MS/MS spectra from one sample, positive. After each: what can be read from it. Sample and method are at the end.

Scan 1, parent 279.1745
73.9264:6 93.8808:6 95.8768:7 124.0619:6 131.1155:6 133.0647:100[C9H9O+ loss of C11H14] 149.0234:20 165.1318:7 205.0504:46 205.1350:8 220.0773:5 245.8512:6 249.8696:8 258.7233:7 274.2299:8 275.0093:7
ID: Ion formula C20H23O+; adduct and structure open. A better scan would help confirm this. Elutes at 1319 s.

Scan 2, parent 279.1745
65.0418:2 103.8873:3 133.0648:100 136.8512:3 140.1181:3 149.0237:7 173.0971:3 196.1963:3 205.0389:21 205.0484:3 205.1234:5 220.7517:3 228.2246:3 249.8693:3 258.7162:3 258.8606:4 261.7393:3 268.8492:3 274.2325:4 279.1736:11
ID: Ranked ion formulas (unconfirmed): C20H23O+ (score 0.17, explains 22%). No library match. Elutes at 1308 s.

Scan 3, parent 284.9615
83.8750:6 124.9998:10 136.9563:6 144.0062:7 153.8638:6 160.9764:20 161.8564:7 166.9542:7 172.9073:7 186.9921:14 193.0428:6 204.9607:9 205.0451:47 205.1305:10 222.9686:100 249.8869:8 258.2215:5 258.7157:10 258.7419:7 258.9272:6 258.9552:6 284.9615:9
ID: Likely Tris(2-chloroethyl) phosphate, O=P(OCCCl)(OCCCl)OCCCl (C6H12Cl3O4P, [M+H]+). Class: Organic phosphoric acids and derivatives. A better scan would help confirm this. Elutes at 1210 s.
Possible structures for C6H12Cl3O4P [M+H]+ (probability): Tris(2-chloroethyl) phosphate, O=P(OCCCl)(OCCCl)OCCCl (0.89); something else (0.11)

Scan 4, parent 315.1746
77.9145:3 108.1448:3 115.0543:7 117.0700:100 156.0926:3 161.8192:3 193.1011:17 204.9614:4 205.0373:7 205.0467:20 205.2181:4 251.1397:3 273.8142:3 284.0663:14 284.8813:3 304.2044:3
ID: Ranked ion formulas (unconfirmed): C23H23O+ (score 0.51, explains 37%). Assuming C23H23O+: peaks explained: 193.1011 C15H13+, 117.0700 C9H9+, 115.0543 C9H7+. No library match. Elutes at 1129 s.

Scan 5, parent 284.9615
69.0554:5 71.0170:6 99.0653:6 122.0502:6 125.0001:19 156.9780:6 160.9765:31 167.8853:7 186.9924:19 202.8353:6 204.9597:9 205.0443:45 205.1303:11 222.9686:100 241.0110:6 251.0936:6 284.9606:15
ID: Likely Tris(2-chloroethyl) phosphate, O=P(OCCCl)(OCCCl)OCCCl (C6H12Cl3O4P, [M+H]+). A better scan would help confirm this. Elutes at 1215 s.
Possible structures for C6H12Cl3O4P [M+H]+ (probability): Tris(2-chloroethyl) phosphate, O=P(OCCCl)(OCCCl)OCCCl (0.89); something else (0.11)

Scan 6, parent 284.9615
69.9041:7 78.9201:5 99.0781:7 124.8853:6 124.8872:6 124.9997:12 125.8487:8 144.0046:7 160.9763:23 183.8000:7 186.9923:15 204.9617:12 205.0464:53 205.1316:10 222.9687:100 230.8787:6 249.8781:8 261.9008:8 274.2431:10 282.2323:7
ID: Likely Tris(2-chloroethyl) phosphate, O=P(OCCCl)(OCCCl)OCCCl (C6H12Cl3O4P, [M+H]+). A better scan would help confirm this. Elutes at 1341 s.
Possible structures for C6H12Cl3O4P [M+H]+ (probability): Tris(2-chloroethyl) phosphate, O=P(OCCCl)(OCCCl)OCCCl (0.89); something else (0.11)

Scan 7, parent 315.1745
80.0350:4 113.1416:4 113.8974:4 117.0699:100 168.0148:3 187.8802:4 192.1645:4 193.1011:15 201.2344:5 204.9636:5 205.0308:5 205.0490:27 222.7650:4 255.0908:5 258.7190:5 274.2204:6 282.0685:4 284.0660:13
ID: Low-mass fragments fit 117.0699 C9H9+. Ranked ion formulas (unconfirmed): C23H23O+ (score 0.12, explains 27%). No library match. Elutes at 1122 s.

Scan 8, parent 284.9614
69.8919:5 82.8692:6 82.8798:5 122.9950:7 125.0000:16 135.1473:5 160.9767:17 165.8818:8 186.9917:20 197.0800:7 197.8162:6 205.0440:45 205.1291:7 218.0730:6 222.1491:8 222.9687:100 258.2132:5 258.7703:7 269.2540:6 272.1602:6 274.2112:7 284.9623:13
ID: Likely Tris(2-chloroethyl) phosphate, O=P(OCCCl)(OCCCl)OCCCl (C6H12Cl3O4P, [M+H]+). A better scan would help confirm this. Elutes at 1140 s.
Possible structures for C6H12Cl3O4P [M+H]+ (probability): Tris(2-chloroethyl) phosphate, O=P(OCCCl)(OCCCl)OCCCl (0.87); something else (0.13)

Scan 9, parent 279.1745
83.0094:4 123.1085:4 125.8444:5 133.0648:100[C9H9O+ loss of C11H14] 149.0234:14 162.9583:5 179.8739:4 203.7798:4 204.9590:6 205.0442:33 254.0520:5 258.7877:5 274.2342:6 275.9744:4 279.1740:10[C20H23O+ precursor]
ID: Ion formula C20H23O+; adduct and structure open. A better scan would help confirm this. Elutes at 1311 s.

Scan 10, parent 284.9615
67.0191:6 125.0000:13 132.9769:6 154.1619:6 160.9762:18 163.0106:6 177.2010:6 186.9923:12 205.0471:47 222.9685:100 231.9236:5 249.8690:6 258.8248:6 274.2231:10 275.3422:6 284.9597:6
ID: Likely Tris(2-chloroethyl) phosphate, O=P(OCCCl)(OCCCl)OCCCl (C6H12Cl3O4P, [M+H]+). Class: Organic phosphoric acids and derivatives. A better scan would help confirm this. Elutes at 1146 s.
Possible structures for C6H12Cl3O4P [M+H]+ (probability): Tris(2-chloroethyl) phosphate, O=P(OCCCl)(OCCCl)OCCCl (0.89); something else (0.11)

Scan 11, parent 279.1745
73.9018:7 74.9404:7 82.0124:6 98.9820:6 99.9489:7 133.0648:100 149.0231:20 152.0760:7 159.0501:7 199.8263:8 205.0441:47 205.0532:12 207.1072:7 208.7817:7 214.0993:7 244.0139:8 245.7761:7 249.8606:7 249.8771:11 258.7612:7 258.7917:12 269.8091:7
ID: Ion formula C20H23O+; adduct and structure open. A better scan would help confirm this. Much of the strong signal is not assigned to this ion. Elutes at 1316 s.

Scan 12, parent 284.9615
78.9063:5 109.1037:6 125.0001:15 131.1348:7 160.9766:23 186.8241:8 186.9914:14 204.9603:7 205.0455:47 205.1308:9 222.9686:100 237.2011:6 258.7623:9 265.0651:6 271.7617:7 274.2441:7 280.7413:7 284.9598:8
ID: Likely Tris(2-chloroethyl) phosphate, O=P(OCCCl)(OCCCl)OCCCl (C6H12Cl3O4P, [M+H]+). A better scan would help confirm this. Elutes at 1205 s.
Possible structures for C6H12Cl3O4P [M+H]+ (probability): Tris(2-chloroethyl) phosphate, O=P(OCCCl)(OCCCl)OCCCl (0.89); something else (0.11)

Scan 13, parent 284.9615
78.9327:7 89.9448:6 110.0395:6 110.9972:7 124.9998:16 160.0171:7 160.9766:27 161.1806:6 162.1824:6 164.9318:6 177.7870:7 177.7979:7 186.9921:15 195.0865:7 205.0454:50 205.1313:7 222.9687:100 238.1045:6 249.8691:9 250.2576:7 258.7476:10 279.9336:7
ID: Likely Tris(2-chloroethyl) phosphate, O=P(OCCCl)(OCCCl)OCCCl (C6H12Cl3O4P, [M+H]+). A better scan would help confirm this. Elutes at 1343 s.
Possible structures for C6H12Cl3O4P [M+H]+ (probability): Tris(2-chloroethyl) phosphate, O=P(OCCCl)(OCCCl)OCCCl (0.89); something else (0.11)

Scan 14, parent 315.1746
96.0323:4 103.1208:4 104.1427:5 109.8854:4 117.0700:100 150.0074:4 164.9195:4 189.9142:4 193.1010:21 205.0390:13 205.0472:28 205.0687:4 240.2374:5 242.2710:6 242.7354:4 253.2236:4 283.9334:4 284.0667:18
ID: Low-mass fragments fit 117.0700 C9H9+. Ranked ion formulas (unconfirmed): C23H23O+ (score 0.14, explains 26%). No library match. Elutes at 1131 s.

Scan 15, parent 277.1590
69.9536:6 74.8880:7 91.8999:6 93.9394:6 98.0633:6 118.1053:8 130.0411:6 131.0492:100[C9H7O+ loss of C11H14] 133.0648:44[C9H9O+ loss of C11H12] 141.9156:7 144.8788:9 204.9595:12 205.0441:50 205.1297:8 205.7897:7 218.8381:6 223.0101:7 235.1691:9 258.2333:7 258.7142:9 274.2379:7 277.1581:16[C20H21O+ precursor]
ID: Best ion formula, uncertain: C20H21O+. A better scan would help confirm this. Elutes at 1242 s.

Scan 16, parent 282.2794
66.0787:3 71.0426:3 78.0794:3 109.1015:4 135.1167:5[C10H15+ loss of C8H21NO] 139.1117:3 143.8625:2 149.1323:8[C11H17+ loss of C7H19NO] 151.1483:3 163.1480:10 177.1639:6 191.1792:7 205.0496:18 205.1358:5 219.7593:2 221.2609:3 242.8002:3 247.2417:100[C18H31+ loss of H2O + NH3] 249.8805:3 258.8247:3 274.3177:2 282.2789:11[C18H36NO+ precursor]
ID: Ion formula C18H36NO+; adduct and structure open. A better scan would help confirm this. Elutes at 1396 s.

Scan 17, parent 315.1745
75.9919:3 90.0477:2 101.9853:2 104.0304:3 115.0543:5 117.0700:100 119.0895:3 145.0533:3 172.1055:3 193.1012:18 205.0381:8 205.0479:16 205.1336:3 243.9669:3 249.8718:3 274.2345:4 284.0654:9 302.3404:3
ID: Low-mass fragments fit 117.0700 C9H9+. Ranked ion formulas (unconfirmed): C23H23O+ (score 0.39, explains 35%). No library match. Elutes at 1126 s.

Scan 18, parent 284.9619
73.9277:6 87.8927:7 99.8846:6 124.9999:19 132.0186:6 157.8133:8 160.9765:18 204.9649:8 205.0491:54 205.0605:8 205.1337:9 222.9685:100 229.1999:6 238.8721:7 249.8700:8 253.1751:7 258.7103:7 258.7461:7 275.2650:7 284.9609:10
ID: Likely Tris(2-chloroethyl) phosphate, O=P(OCCCl)(OCCCl)OCCCl (C6H12Cl3O4P, [M+H]+). A better scan would help confirm this. Elutes at 1176 s.
Possible structures for C6H12Cl3O4P [M+H]+ (probability): Tris(2-chloroethyl) phosphate, O=P(OCCCl)(OCCCl)OCCCl (0.88); something else (0.12)

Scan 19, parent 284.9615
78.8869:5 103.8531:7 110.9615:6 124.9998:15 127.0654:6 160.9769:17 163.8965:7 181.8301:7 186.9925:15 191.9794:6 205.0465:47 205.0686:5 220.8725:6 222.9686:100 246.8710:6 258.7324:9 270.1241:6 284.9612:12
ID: Likely Tris(2-chloroethyl) phosphate, O=P(OCCCl)(OCCCl)OCCCl (C6H12Cl3O4P, [M+H]+). A better scan would help confirm this. Elutes at 1207 s.
Possible structures for C6H12Cl3O4P [M+H]+ (probability): Tris(2-chloroethyl) phosphate, O=P(OCCCl)(OCCCl)OCCCl (0.89); something else (0.11)

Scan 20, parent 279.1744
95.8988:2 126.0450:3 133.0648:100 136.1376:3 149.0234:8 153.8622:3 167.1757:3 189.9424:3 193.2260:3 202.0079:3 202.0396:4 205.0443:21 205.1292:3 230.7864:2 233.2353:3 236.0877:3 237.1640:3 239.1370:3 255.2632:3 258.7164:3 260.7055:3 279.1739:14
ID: Ranked ion formulas (unconfirmed): C20H23O+ (score 0.11, explains 26%). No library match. Elutes at 1305 s.

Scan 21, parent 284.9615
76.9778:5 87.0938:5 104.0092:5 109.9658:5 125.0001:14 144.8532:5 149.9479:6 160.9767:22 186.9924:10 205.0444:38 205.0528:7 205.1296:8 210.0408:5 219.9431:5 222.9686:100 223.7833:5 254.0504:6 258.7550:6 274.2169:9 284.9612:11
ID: Likely Tris(2-chloroethyl) phosphate, O=P(OCCCl)(OCCCl)OCCCl (C6H12Cl3O4P, [M+H]+). A better scan would help confirm this. Elutes at 1143 s.
Possible structures for C6H12Cl3O4P [M+H]+ (probability): Tris(2-chloroethyl) phosphate, O=P(OCCCl)(OCCCl)OCCCl (0.89); something else (0.11)

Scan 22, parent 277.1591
84.8812:7 91.9564:8 122.0283:6 124.9562:6 131.0492:100[C9H7O+ loss of C11H14] 133.0649:42[C9H9O+ loss of C11H12] 140.9311:6 141.1212:7 161.1768:7 200.7874:8 204.9640:10 205.0499:46 205.1346:9 249.8911:8 277.1579:13[C20H21O+ precursor]
ID: Best ion formula, uncertain: C20H21O+. A better scan would help confirm this. Elutes at 1240 s.

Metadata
Species: Chrysotila carterae
MS platform: LTQ Orbitrap
Preparation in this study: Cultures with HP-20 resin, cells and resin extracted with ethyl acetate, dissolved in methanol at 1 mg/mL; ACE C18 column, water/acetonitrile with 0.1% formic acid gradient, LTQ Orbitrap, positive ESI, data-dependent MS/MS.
Sample metadata: extract: ethyl acetate; material: microalgal culture extract; strain: CCAP 961-1
Dataset: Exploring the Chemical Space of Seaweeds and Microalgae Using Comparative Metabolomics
